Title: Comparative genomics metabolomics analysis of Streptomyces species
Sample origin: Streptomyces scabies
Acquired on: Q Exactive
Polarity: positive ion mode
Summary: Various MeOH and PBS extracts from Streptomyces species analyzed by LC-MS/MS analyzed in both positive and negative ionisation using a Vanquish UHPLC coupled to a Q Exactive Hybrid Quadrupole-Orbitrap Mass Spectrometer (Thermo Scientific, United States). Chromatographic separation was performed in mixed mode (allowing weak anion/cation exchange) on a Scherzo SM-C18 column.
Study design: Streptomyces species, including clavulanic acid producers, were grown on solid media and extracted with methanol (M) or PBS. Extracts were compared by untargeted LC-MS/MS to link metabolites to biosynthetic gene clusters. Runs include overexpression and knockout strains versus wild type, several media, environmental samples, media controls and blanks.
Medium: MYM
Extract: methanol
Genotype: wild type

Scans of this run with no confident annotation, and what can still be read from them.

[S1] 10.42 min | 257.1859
high:
81.0705 [C6H9+ loss of C7H16N2O3]	95.0860 [C7H11+ loss of C6H14N2O3]	109.1015 [C8H13+ loss of C5H12N2O3]	151.1481 [C11H19+ loss of C2H6N2O3]	173.0294	212.1645 [C12H22NO2+ loss of CH3NO]	257.1868 [C13H25N2O3+ (precursor)]
mid:
211.1237	215.0273	223.0322
Result: Likely formula C13H24N2O3 ([M+H]+, ion C13H25N2O3+). A better scan would help confirm this.

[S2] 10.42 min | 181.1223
high:
81.0705 [C6H9+ loss of C5H8O2]	95.0860 [C7H11+ loss of C4H6O2]	109.1015 [C8H13+ loss of C3H4O2]	113.9640	123.0806 [C8H11O+ loss of C3H6O]	131.9743	137.0962 [C9H13O+ loss of C2H4O]
mid:
93.0704 [C7H9+ loss of C4H8O2]	97.0653 [C6H9O+ loss of C5H8O]	123.1173 [C9H15+ loss of C2H2O2]
Result: Composition C11H17O2+; not identified further.

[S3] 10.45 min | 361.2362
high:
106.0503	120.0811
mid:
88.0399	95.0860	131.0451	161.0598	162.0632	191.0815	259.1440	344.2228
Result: By mass alone: 120.0811 C8H10N+, 106.0503 C3H8NO3+, 95.0860 C7H11+, 88.0399 C3H6NO2+. Possible markers: 120.0811 (phenylalanine immonium).
